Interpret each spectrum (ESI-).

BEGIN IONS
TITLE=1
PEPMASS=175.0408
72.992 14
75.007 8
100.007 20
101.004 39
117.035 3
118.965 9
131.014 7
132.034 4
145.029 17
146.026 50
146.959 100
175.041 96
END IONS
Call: Neutral losses: CH2O to 145.029, C2H5NO2 to 100.007. No confident formula. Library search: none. tR 25.0 min. CE 30.

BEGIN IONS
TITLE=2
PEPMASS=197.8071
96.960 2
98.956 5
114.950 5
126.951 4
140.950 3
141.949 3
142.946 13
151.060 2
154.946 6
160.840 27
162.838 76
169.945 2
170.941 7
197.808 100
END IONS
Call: Reads as inorganic or metal-containing ion. Confidence 0.80. tR 25.0 min. CE 30.

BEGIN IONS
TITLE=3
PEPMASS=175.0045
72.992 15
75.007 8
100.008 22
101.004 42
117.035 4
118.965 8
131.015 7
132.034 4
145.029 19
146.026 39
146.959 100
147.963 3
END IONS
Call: Neutral losses: C2H2O3 to 101.004. No confident formula. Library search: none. tR 25.1 min. CE 30.

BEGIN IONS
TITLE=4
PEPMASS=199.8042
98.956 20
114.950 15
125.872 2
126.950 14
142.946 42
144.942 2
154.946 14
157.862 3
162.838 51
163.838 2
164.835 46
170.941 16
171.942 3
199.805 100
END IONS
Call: Reads as inorganic or metal-containing ion. Confidence 0.80. tR 25.1 min. CE 30.

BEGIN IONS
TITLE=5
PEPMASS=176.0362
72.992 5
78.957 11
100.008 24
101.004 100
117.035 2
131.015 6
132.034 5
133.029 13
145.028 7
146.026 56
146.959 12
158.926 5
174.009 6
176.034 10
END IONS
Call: Neutral losses: HNCO to 133.029, C2H5NO2 to 101.004. No confident formula. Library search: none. tR 25.1 min. CE 30.

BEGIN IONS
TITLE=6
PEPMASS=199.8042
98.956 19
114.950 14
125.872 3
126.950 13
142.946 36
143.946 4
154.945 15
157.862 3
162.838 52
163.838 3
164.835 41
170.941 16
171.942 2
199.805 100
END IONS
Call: Reads as inorganic or metal-containing ion. Confidence 0.80. tR 25.6 min. CE 30.

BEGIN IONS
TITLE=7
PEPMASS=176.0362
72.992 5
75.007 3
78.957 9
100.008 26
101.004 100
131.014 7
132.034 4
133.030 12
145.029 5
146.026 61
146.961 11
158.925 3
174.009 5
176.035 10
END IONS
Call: Neutral losses: HNCO to 133.030, C2H5NO2 to 101.004. No confident formula. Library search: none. tR 25.6 min. CE 30.

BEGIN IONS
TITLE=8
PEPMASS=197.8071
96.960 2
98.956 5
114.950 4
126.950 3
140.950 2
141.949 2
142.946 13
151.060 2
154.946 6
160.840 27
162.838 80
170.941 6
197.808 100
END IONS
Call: Reads as inorganic or metal-containing ion. Confidence 0.80. tR 25.7 min. CE 30.

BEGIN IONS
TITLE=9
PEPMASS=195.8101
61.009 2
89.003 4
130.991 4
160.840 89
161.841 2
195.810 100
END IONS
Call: Reads as inorganic or metal-containing ion. Confidence 0.80. tR 25.7 min. CE 30.

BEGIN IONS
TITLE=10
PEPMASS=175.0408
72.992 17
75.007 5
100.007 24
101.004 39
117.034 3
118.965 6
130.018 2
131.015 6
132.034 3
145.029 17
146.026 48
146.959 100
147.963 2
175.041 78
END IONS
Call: Neutral losses: CH2O to 145.029, C2H5NO2 to 100.007. No confident formula. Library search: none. tR 25.8 min. CE 30.

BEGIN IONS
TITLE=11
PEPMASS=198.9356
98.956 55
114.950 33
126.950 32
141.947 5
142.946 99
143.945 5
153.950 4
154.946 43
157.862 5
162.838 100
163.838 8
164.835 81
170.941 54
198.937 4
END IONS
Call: Reads as inorganic or metal-containing ion. Confidence 0.80. tR 25.8 min. CE 30.

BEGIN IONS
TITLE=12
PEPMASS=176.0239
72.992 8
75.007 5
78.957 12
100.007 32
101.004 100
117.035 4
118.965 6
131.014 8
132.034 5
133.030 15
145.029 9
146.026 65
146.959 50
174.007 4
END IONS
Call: No confident formula. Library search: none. tR 25.8 min. CE 30.

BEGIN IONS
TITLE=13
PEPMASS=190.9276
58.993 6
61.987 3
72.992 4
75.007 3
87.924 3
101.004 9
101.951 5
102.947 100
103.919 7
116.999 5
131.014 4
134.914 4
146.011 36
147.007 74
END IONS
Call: Reads as inorganic or metal-containing ion. A better scan would help confirm this. Confidence 0.78. tR 25.9 min. CE 30.

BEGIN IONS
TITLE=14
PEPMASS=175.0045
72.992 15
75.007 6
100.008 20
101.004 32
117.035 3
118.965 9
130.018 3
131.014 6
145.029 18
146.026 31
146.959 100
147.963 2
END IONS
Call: Neutral losses: C2H2O3 to 101.004. No confident formula. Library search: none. tR 25.9 min. CE 30.

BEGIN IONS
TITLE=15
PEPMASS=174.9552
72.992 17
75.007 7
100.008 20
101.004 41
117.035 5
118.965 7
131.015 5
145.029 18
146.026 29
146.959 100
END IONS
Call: Neutral losses: CO to 146.959. No confident formula. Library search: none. tR 26.1 min. CE 30.

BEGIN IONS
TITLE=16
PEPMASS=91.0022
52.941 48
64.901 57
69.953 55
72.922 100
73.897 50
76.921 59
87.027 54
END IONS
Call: Reads as inorganic or metal-containing ion. Confidence 0.65. tR 26.2 min. CE 30.

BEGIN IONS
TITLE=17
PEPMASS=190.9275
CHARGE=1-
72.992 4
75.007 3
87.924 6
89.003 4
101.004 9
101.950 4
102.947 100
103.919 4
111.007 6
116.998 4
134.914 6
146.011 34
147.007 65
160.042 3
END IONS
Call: Reads as inorganic or metal-containing ion. A better scan would help confirm this. Confidence 0.78. tR 26.3 min. CE 30.

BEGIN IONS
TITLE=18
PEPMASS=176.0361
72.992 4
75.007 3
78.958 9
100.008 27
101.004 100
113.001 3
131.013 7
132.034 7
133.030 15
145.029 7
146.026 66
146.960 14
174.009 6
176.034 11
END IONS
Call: Neutral losses: HNCO to 133.030, C2H5NO2 to 101.004. No confident formula. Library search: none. tR 26.3 min. CE 30.

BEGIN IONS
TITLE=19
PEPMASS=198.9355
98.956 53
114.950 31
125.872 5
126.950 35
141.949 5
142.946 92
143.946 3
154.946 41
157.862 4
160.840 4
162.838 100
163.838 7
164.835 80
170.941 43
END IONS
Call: Reads as inorganic or metal-containing ion. Confidence 0.80. tR 26.3 min. CE 30.

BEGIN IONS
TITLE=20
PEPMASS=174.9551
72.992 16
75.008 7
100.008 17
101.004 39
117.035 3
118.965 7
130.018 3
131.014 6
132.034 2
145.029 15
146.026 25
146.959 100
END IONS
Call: Neutral losses: CO to 146.959. No confident formula. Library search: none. tR 26.4 min. CE 30.

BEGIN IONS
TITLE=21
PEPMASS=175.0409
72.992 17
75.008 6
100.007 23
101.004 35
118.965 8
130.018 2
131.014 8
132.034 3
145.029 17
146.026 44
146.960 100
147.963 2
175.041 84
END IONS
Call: Neutral losses: CH2O to 145.029, C2H5NO2 to 100.007. No confident formula. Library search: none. tR 26.5 min. CE 30.

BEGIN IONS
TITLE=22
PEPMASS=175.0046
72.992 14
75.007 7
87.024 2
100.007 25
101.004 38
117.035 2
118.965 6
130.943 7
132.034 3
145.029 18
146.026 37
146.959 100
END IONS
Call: Neutral losses: C2H2O3 to 101.004. No confident formula. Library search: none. tR 26.5 min. CE 30.

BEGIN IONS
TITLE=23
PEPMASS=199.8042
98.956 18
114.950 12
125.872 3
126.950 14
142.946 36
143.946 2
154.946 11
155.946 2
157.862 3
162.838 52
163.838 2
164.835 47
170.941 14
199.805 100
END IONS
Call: Reads as inorganic or metal-containing ion. Confidence 0.80. tR 26.5 min. CE 30.

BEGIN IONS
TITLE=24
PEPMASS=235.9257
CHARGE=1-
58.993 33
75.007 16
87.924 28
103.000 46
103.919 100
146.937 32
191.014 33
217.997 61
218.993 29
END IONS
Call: Probably not a sample metabolite as such: iron adduct ion, FeC4H4O8-. Confidence 0.72. tR 26.6 min. CE 30.

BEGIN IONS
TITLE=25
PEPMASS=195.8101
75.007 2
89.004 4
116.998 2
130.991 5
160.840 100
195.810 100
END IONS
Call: Reads as inorganic or metal-containing ion. Confidence 0.80. tR 26.6 min. CE 30.

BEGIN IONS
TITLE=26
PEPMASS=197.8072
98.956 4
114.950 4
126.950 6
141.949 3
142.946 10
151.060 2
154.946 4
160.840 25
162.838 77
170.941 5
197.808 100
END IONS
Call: Reads as inorganic or metal-containing ion. Confidence 0.80. tR 27.0 min. CE 30.

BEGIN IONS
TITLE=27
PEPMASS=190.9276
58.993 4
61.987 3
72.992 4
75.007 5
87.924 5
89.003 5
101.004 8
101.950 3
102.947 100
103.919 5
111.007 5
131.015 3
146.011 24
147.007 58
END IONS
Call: Reads as inorganic or metal-containing ion. A better scan would help confirm this. Confidence 0.78. tR 27.0 min. CE 30.

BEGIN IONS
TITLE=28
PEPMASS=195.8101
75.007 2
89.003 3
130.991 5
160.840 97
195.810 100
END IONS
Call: Reads as inorganic or metal-containing ion. Confidence 0.80. tR 27.1 min. CE 30.

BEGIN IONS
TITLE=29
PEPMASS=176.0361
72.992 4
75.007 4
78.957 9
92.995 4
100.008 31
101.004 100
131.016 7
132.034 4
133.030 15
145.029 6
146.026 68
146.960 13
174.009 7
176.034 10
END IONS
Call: Neutral losses: HNCO to 133.030, C2H5NO2 to 101.004. No confident formula. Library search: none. tR 27.2 min. CE 30.

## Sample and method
Sample origin: Homo sapiens
Acquired on: Agilent 6545 QTOF
Preparation in this study: Cells washed with PBS, extracted with ice-cold 80% methanol by freeze-thaw cycles, lyophilized; reversed-phase C18 LC with Agilent 6545 QTOF, m/z 100-1200, DDA MS/MS.
Study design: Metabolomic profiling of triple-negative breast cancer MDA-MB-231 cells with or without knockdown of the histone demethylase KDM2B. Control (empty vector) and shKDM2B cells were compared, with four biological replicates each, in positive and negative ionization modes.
Material: breast cancer cells
Strain: MDA-MB-231
Genotype: control (empty vector)
Extract: 80% methanol
Study: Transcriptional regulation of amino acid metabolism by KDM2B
